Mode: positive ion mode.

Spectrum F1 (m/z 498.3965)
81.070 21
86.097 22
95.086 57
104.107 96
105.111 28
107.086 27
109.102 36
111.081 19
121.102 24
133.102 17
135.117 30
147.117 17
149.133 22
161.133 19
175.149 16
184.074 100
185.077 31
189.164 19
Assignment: Low-mass fragments fit 161.133 C12H17+, 149.133 C11H17+, 147.117 C11H15+, 135.117 C10H15+, 133.102 C10H13+, 121.102 C9H13+, 111.081 C7H11O+, 109.102 C8H13+, 107.086 C8H11+, 104.107 C5H14NO+, 95.086 C7H11+, 86.097 C5H12N+, 81.070 C6H9+. Commonly read as 104.107 (choline), though other structures fit. Eluted at 5.1 min.

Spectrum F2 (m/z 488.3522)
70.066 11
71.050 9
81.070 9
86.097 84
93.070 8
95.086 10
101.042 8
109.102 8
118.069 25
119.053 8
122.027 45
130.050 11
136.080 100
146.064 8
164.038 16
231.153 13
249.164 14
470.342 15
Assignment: Candidate ion formulas, none certain: C25H50N3O4S+ 0.42. Neutral losses: H2O to 470.342. Low-mass fragments fit 130.050 C5H8NO3+, 109.102 C8H13+, 95.086 C7H11+, 93.070 C7H9+, 86.097 C5H12N+, 81.070 C6H9+, 71.050 C4H7O+, 70.066 C4H8N+. Commonly read as 86.097 (leucine or isoleucine immonium), though other structures fit. Eluted at 5.2 min.

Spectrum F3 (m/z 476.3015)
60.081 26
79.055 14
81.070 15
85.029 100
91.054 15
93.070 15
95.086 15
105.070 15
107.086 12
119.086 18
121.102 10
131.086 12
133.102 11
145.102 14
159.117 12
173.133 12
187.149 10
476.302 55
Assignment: Tentatively the lipid CAR 20:6;O2 (C27H41NO6, [M+H]+). Eluted at 4.2 min.
Fragment ions: 60.081 C3H10N+ | 79.055 C6H7+ | 81.070 C6H9+ | 85.029 C4H5O2+ | 91.054 C7H7+ | 93.070 C7H9+ | 95.086 C7H11+ | 105.070 C8H9+ | 107.086 C8H11+ | 119.086 C9H11+ | 121.102 C9H13+ | 131.086 C10H11+ | 133.102 C10H13+ | 145.102 C11H13+ | 159.117 C12H15+ | 173.133 C13H17+ | 187.149 C14H19+ | 476.302 C27H42NO6+ (precursor)

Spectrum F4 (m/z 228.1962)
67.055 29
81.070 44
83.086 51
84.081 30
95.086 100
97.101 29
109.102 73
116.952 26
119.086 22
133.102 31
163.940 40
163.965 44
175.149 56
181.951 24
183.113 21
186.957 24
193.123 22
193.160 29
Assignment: C13H26NO2+; most likely C13H25NO2 as [M+H]+. No structure assigned. Eluted at 4.1 min.
Fragment ions: 67.055 C5H7+ | 81.070 C6H9+ | 83.086 C6H11+ | 84.081 C5H10N+ | 95.086 C7H11+ | 97.101 C7H13+ | 109.102 C8H13+ | 119.086 C9H11+ | 133.102 C10H13+ (loss of C3H13NO2) | 175.149 C13H19+ (loss of 2 H2O + NH3) | 193.160 C13H21O+ (loss of H2O + NH3)

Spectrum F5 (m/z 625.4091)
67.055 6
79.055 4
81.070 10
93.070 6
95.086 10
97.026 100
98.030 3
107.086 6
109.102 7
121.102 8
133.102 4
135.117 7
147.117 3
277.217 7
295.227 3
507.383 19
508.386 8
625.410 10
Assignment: C36H58NaO7+; most likely C36H58O7 as [M+Na]+. No structure assigned. Eluted at 5.3 min.
Fragment ions: 67.055 C5H7+ | 81.070 C6H9+ | 93.070 C7H9+ | 95.086 C7H11+ | 97.026 C3H6NaO2+ | 107.086 C8H11+ | 109.102 C8H13+ | 121.102 C9H13+ | 133.102 C10H13+ | 135.117 C10H15+ | 277.217 C18H29O2+ | 625.410 C36H58NaO7+ (precursor)

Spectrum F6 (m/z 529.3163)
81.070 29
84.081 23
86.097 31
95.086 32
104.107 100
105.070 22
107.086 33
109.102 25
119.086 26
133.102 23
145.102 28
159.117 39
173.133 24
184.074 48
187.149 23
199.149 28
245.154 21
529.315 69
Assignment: Low-mass fragments fit 173.133 C13H17+, 159.117 C12H15+, 145.102 C11H13+, 133.102 C10H13+, 119.086 C9H11+, 109.102 C8H13+, 107.086 C8H11+, 105.070 C8H9+, 104.107 C5H14NO+, 95.086 C7H11+, 86.097 C5H12N+, 84.081 C5H10N+, 81.070 C6H9+. Commonly read as 104.107 (choline), 84.081 (lysine or pipecolate immonium), though other structures fit. Eluted at 3.9 min.

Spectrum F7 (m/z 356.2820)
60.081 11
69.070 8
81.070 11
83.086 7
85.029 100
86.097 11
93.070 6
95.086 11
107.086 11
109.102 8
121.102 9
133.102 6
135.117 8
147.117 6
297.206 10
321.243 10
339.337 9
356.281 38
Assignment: Likely the lipid CAR 13:1 (C20H38NO4, [M]+). Eluted at 4.5 min.
Fragment ions: 60.081 C3H10N+ | 69.070 C5H9+ | 81.070 C6H9+ | 83.086 C6H11+ | 85.029 C4H5O2+ | 86.097 C5H12N+ | 93.070 C7H9+ | 95.086 C7H11+ | 107.086 C8H11+ | 109.102 C8H13+ | 121.102 C9H13+ | 133.102 C10H13+ | 135.117 C10H15+ | 147.117 C11H15+ | 297.206 C17H29O4+ (loss of C3H9N) | 321.243 C20H33O3+ (loss of H2O + NH3) | 356.281 C20H38NO4+ (precursor)

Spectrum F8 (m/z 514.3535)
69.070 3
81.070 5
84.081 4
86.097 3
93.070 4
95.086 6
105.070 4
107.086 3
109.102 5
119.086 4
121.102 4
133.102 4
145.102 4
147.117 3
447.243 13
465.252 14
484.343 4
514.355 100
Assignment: Composition C31H48NO5+; not identified further. This ion alone may not settle the call. Eluted at 4.5 min.
Fragment ions: 69.070 C5H9+ | 81.070 C6H9+ | 84.081 C5H10N+ | 86.097 C5H12N+ | 93.070 C7H9+ | 95.086 C7H11+ | 105.070 C8H9+ | 107.086 C8H11+ | 109.102 C8H13+ | 119.086 C9H11+ | 121.102 C9H13+ | 133.102 C10H13+ | 145.102 C11H13+ | 147.117 C11H15+ | 484.343 C30H46NO4+ (loss of CH2O) | 514.355 C31H48NO5+ (precursor)

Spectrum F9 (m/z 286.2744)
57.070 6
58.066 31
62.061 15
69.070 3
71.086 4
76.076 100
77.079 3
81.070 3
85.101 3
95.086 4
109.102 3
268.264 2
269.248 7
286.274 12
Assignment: [M+H]+ of C17H35NO2; a weak lead is N-(2-hydroxypropyl)tetradecanamide, CCCCCCCCCCCCCC(=O)NCC(C)O or something close to it. Eluted at 5.3 min.
Structure candidates for C17H35NO2 [M+H]+, most likely first: 0.57 N-(2-hydroxypropyl)tetradecanamide, CCCCCCCCCCCCCC(=O)NCC(C)O | 0.43 none of these
Fragment ions: 57.070 C4H9+ | 58.066 C3H8N+ | 62.061 C2H8NO+ | 71.086 C5H11+ | 76.076 C3H10NO+ | 95.086 C7H11+ | 269.248 C17H33O2+ (loss of NH3) | 286.274 C17H36NO2+ (precursor)

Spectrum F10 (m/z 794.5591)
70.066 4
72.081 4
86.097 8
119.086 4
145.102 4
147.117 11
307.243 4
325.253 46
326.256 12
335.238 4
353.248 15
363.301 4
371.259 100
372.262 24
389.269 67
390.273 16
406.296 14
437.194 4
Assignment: Best ion formula, uncertain: C48H76NO8+. This ion alone may not settle the call. Eluted at 4.8 min.
Fragment ions: 70.066 C4H8N+ | 72.081 C4H10N+ | 86.097 C5H12N+ | 119.086 C9H11+ | 147.117 C11H15+ | 307.243 C23H31+ | 325.253 C23H33O+ | 353.248 C24H33O2+ | 371.259 C24H35O3+ | 389.269 C24H37O4+ | 406.296 C24H40NO4+

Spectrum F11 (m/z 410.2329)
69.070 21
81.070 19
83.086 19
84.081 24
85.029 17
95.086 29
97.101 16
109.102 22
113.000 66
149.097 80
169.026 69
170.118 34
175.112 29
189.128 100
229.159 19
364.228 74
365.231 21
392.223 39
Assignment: Composition C25H32NO4+; not identified further. This scan alone may not settle the call. Eluted at 5.1 min.
Fragment ions: 69.070 C5H9+ | 81.070 C6H9+ | 83.086 C6H11+ | 84.081 C5H10N+ | 85.029 C4H5O2+ | 95.086 C7H11+ | 97.101 C7H13+ | 109.102 C8H13+ | 149.097 C10H13O+ | 170.118 C9H16NO2+ | 175.112 C12H15O+ | 189.128 C13H17O+ | 229.159 C16H21O+ | 364.228 C24H30NO2+ (loss of CH2O2) | 392.223 C25H30NO3+ (loss of H2O)

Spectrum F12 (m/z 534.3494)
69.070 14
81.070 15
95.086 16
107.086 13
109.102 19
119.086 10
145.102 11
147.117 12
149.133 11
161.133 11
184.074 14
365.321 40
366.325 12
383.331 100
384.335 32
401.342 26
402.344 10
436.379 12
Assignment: Best ion formula, uncertain: C27H52NO7S+. This scan alone may not settle the call. Eluted at 4.5 min.

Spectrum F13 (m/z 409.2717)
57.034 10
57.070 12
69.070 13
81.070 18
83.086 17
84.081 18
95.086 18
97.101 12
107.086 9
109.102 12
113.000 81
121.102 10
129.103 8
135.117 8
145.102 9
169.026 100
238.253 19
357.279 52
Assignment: Low-mass fragments fit 145.102 C11H13+, 135.117 C10H15+, 129.103 C6H13N2O+, 121.102 C9H13+, 109.102 C8H13+, 107.086 C8H11+, 97.101 C7H13+, 95.086 C7H11+, 84.081 C5H10N+, 83.086 C6H11+, 81.070 C6H9+, 69.070 C5H9+, 57.070 C4H9+, 57.034 C3H5O+. Commonly read as 84.081 (lysine or pipecolate immonium), though other structures fit. Eluted at 4.9 min.

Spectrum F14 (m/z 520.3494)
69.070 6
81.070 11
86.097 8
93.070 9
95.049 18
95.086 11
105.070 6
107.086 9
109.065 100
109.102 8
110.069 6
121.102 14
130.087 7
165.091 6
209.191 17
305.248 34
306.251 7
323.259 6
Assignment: Low-mass fragments fit 130.087 C6H12NO2+, 121.102 C9H13+, 109.102 C8H13+, 109.065 C7H9O+, 107.086 C8H11+, 105.070 C8H9+, 95.086 C7H11+, 95.049 C6H7O+, 93.070 C7H9+, 86.097 C5H12N+, 81.070 C6H9+, 69.070 C5H9+. Eluted at 4.0 min.

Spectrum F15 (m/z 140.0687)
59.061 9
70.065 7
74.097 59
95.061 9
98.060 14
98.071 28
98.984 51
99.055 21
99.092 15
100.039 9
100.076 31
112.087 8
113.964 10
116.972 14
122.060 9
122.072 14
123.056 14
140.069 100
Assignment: Low-mass fragments fit 100.076 C5H10NO+, 99.055 C4H7N2O+, 98.071 C4H8N3+, 98.060 C5H8NO+, 95.061 C5H7N2+, 70.065 C4H8N+, 59.061 C2H7N2+. Eluted at 5.1 min.

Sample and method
Source: Mus musculus
Instrument: Q-Exactive
Study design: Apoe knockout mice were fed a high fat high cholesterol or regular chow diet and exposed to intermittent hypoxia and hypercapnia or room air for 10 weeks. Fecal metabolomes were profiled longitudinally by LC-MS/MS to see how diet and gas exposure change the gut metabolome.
Genotype: Apoe knockout
Material: feces
Project: ApoEKO IHC mousegut
